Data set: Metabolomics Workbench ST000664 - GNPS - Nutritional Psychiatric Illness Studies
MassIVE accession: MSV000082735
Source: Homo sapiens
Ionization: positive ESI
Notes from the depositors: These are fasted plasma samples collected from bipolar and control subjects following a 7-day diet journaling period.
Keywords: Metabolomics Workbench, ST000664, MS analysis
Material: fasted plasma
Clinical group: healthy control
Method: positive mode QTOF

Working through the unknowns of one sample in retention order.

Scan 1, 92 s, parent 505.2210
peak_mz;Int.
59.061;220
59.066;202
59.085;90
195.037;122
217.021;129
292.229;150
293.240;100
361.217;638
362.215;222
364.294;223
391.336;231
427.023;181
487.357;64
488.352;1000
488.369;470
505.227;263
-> Fragments with one fitting formula: 59.085 C4H11+, 59.061 C2H7N2+.

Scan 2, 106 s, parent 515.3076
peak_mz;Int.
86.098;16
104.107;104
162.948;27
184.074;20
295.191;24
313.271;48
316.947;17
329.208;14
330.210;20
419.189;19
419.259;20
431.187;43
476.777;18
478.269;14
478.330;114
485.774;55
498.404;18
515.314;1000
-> Fragments with one fitting formula: 104.107 C5H14NO+.

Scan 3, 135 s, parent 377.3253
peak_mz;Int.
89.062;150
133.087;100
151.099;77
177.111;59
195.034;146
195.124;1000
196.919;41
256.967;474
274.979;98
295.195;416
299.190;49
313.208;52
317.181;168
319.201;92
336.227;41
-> Best ion formula, uncertain: C21H45O5+. A better scan would help confirm this.

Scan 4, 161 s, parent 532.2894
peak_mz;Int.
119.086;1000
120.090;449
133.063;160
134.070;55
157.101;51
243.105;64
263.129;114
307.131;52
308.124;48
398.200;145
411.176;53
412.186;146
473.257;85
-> Fragments with one fitting formula: 157.101 C12H13+, 119.086 C9H11+.

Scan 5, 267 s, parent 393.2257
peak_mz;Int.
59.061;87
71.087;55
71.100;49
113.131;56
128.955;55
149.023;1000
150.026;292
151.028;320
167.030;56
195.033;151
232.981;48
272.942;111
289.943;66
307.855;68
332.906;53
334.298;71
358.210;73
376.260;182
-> Fragments with one fitting formula: 71.087 C5H11+, 59.061 C2H7N2+.

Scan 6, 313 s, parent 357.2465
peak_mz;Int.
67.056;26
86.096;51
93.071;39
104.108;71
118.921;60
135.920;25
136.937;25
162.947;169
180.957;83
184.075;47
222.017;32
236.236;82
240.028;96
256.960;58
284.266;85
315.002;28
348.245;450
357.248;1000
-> Fragments with one fitting formula: 104.108 C5H14NO+, 93.071 C7H9+, 86.096 C5H12N+.

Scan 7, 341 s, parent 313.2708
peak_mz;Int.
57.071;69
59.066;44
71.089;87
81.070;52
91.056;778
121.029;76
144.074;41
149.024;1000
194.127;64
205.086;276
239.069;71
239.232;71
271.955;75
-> Fragments with one fitting formula: 81.070 C6H9+, 57.071 C4H9+.

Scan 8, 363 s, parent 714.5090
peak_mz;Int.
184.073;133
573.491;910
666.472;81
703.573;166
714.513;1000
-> Best ion formula, uncertain: C39H73NO8P+.
Annotated peaks: 184.073 C5H15NO4P+ | 573.491 C37H65O4+ | 714.513 precursor

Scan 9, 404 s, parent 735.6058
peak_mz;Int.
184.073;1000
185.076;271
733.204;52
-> Best ion formula, uncertain: C40H84N2O7P+. A better scan would help confirm this.
Annotated peaks: 184.073 C5H15NO4P+

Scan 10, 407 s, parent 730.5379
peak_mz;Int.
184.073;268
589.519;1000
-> Best ion formula, uncertain: C40H77NO8P+.
Annotated peaks: 184.073 C5H15NO4P+ | 589.519 C38H69O4+

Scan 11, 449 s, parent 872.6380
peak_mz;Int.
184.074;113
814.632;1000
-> Best ion formula, uncertain: C50H90NNaO7P+. The selected precursor is its M+2 isotope peak.

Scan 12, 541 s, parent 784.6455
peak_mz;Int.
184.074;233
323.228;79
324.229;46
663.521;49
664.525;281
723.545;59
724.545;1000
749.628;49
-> Composition C49H86NO6+; not identified further. A better scan would help confirm this.

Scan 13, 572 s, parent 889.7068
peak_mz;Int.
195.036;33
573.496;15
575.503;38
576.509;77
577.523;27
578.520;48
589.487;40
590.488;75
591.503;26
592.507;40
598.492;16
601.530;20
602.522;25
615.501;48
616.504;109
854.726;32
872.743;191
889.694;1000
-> Composition C57H94NO6+; not identified further. The selected precursor is its M+1 isotope peak.

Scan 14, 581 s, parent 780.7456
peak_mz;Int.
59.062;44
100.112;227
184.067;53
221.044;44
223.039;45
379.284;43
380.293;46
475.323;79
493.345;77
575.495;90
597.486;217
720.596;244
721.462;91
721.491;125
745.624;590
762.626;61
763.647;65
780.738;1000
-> Best ion formula, uncertain: C49H98NO5+. A better scan would help confirm this.

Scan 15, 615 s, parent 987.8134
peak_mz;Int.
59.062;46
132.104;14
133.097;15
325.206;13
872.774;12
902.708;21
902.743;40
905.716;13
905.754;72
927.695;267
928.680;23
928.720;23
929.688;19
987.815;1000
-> Best ion formula, uncertain: C63H107N2O6+. Another ion of the same compound would help confirm this.

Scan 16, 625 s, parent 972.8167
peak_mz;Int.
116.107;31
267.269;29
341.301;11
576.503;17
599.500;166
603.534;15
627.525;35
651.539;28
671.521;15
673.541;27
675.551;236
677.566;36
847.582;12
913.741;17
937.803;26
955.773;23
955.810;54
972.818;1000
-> Best ion formula, uncertain: C58H111NNaO8+. Another ion of the same compound would help confirm this.
Annotated peaks: 116.107 C6H14NO+ | 267.269 C18H35O+ | 576.503 C36H66NO4+ | 599.500 C37H68NaO4+ | 627.525 C38H70NNaO4+• | 671.521 C40H72NaO6+ | 673.541 C40H74NaO6+ | 675.551 C40H76NaO6+ | 972.818 precursor

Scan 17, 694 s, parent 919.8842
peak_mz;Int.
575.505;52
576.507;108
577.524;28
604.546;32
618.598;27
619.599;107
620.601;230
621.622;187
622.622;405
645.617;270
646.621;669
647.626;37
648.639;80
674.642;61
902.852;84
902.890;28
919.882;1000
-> Composition C59H116NO5+; not identified further. The selected precursor is its M+1 isotope peak.

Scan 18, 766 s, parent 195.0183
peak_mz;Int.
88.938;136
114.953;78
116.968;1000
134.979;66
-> Reads as inorganic or metal-containing ion.

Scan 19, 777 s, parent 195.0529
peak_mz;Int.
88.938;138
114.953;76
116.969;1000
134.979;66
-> Reads as inorganic or metal-containing ion.

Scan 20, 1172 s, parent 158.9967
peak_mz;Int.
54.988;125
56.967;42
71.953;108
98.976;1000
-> Reads as inorganic or metal-containing ion.
